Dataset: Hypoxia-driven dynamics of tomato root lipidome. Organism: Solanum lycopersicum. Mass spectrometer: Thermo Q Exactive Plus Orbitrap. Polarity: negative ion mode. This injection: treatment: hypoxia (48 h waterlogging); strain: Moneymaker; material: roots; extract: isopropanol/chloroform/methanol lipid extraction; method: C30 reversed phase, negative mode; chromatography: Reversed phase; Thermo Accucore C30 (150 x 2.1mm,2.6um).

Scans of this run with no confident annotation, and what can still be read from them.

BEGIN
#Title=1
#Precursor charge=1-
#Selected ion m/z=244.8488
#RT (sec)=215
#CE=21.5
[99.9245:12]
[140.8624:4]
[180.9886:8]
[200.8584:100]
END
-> Reads as inorganic or metal-containing ion. This scan alone may not settle the call.

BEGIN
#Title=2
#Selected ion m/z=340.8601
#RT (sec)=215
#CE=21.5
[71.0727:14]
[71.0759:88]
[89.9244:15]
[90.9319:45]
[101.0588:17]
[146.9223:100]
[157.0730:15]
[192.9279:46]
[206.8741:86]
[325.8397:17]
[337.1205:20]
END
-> Reads as inorganic or metal-containing ion.

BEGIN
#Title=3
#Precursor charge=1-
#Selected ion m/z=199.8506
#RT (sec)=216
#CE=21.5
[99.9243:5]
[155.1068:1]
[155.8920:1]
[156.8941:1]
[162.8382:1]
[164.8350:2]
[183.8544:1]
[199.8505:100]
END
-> Reads as inorganic or metal-containing ion.

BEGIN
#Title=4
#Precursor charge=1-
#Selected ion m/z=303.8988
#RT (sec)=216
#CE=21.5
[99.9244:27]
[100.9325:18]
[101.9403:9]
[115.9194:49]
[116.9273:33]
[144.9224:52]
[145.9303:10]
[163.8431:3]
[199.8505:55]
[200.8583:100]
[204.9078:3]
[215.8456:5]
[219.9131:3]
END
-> Reads as inorganic or metal-containing ion.

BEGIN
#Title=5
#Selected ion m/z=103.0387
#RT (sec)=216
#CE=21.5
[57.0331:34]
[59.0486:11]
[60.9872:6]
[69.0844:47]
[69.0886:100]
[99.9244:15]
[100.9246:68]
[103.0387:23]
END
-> Mass differences fit CH2O2 to 57.0331. No confident formula. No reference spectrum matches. The spectrum may be mixed.

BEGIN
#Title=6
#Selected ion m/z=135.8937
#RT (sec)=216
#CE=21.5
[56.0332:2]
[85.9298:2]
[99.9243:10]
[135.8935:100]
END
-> Reads as inorganic or metal-containing ion. This scan alone may not settle the call.

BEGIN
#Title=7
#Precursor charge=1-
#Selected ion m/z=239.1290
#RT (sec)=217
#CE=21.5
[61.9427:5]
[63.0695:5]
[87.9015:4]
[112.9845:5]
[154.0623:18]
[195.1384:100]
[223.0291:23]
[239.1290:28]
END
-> C13H19O4-; most likely C13H20O4 as [M-H]-. No structure assigned. This scan alone may not settle the call.
Fragment ions: 239.1290 precursor; 195.1384 C12H19O2-
Structure candidates for C13H20O4 [M-H]-, most likely first: CC(C)CC(=O)C1=C(O)C(CC(C)C)OC1=O (0.06); CC(C)(C)C(=O)C1(O)OC(=O)C=C1C(C)(C)C (in silico) (0.06); other (0.88)

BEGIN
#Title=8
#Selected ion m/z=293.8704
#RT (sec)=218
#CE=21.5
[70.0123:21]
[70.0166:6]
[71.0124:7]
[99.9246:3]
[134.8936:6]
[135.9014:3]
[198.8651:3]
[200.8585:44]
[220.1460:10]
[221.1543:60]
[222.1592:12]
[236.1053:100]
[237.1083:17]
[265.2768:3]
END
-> Reads as inorganic or metal-containing ion. The spectrum may be mixed.

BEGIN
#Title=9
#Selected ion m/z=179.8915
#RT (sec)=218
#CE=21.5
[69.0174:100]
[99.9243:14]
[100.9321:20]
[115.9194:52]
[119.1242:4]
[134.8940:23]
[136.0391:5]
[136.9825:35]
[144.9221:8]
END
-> Reads as inorganic or metal-containing ion.

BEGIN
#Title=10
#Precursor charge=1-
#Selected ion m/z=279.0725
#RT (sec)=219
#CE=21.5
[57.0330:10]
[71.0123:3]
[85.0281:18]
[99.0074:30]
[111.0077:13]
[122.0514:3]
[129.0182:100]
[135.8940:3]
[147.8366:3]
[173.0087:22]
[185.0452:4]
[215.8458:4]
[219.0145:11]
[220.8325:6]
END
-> Ion formula C10H15O9-; adduct and structure open.

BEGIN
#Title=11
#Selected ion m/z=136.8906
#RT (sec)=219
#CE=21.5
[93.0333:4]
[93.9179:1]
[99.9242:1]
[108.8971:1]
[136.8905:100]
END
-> Reads as inorganic or metal-containing ion. This scan alone may not settle the call.

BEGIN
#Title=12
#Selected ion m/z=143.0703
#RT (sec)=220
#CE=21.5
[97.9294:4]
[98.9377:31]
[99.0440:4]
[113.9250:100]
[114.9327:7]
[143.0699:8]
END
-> Reads as inorganic or metal-containing ion. The spectrum may be mixed.

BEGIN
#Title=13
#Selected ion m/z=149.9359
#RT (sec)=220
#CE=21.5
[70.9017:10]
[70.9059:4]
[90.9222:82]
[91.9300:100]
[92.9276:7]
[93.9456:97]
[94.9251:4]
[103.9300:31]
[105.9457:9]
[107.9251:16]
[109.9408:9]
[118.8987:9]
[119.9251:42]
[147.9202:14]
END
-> Reads as inorganic or metal-containing ion.

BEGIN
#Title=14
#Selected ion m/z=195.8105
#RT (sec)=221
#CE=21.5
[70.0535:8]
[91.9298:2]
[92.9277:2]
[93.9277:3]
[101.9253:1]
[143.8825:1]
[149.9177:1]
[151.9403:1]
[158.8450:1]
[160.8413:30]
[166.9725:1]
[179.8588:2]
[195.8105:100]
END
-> Reads as inorganic or metal-containing ion.

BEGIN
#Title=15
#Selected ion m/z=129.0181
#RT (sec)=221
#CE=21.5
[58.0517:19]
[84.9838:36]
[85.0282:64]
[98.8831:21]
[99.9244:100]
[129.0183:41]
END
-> Reads as inorganic or metal-containing ion. The spectrum may be mixed.

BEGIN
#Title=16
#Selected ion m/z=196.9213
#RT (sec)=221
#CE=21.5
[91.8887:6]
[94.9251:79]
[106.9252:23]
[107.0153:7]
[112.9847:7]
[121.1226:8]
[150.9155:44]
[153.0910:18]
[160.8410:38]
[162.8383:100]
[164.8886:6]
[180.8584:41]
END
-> Reads as inorganic or metal-containing ion.

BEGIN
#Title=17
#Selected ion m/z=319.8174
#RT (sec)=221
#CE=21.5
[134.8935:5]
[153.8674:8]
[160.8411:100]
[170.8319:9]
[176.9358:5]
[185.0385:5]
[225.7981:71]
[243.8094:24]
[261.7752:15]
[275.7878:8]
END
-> Reads as inorganic or metal-containing ion.

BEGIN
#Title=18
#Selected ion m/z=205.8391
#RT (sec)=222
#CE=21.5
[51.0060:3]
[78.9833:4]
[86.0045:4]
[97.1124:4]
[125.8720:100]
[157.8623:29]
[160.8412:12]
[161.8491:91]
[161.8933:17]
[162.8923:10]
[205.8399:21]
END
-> Reads as inorganic or metal-containing ion.

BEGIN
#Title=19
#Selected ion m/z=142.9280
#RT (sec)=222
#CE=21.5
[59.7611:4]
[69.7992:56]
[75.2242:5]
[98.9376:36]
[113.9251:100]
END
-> Reads as inorganic or metal-containing ion. This scan alone may not settle the call.

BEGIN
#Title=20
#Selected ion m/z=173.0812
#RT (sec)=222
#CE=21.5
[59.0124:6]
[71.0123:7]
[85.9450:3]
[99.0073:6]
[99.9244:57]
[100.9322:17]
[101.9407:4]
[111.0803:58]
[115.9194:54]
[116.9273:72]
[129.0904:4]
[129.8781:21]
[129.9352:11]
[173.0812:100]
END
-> Reads as inorganic or metal-containing ion.

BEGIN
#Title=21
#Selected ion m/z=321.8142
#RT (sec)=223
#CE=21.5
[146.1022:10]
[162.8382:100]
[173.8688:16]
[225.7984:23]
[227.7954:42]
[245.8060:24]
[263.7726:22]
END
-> Reads as inorganic or metal-containing ion.

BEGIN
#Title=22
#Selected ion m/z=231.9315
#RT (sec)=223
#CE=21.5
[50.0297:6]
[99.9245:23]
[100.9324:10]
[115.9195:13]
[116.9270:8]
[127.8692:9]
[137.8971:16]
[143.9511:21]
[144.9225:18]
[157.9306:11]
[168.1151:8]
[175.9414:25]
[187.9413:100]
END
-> Reads as inorganic or metal-containing ion.

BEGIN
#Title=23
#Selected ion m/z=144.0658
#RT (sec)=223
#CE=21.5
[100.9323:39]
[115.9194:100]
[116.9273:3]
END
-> Reads as inorganic or metal-containing ion.

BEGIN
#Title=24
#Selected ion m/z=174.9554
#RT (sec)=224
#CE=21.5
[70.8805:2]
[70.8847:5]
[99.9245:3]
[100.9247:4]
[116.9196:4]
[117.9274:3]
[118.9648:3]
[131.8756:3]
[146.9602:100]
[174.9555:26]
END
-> Reads as inorganic or metal-containing ion.

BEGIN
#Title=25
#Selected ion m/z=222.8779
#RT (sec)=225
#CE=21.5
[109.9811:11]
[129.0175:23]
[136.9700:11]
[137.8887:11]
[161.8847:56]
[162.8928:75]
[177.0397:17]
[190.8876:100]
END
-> Reads as inorganic or metal-containing ion.

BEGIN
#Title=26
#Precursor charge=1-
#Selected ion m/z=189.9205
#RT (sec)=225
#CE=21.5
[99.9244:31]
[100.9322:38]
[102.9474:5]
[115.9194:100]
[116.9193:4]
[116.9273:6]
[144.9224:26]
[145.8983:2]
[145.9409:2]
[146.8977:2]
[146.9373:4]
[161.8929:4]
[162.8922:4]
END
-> Reads as inorganic or metal-containing ion.

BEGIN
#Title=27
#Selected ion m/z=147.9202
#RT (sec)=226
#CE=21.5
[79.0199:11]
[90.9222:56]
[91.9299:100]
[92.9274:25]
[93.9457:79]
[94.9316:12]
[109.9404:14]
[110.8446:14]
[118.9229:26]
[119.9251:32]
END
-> Reads as inorganic or metal-containing ion.

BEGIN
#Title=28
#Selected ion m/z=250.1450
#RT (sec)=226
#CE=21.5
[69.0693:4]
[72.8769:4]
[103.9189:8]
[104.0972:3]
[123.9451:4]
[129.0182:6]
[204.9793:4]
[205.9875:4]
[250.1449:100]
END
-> Reads as inorganic or metal-containing ion. This scan alone may not settle the call. The spectrum may be mixed.

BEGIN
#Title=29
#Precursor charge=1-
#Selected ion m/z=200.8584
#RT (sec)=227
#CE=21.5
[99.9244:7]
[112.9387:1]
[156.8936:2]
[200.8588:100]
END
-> Reads as inorganic or metal-containing ion. This scan alone may not settle the call.
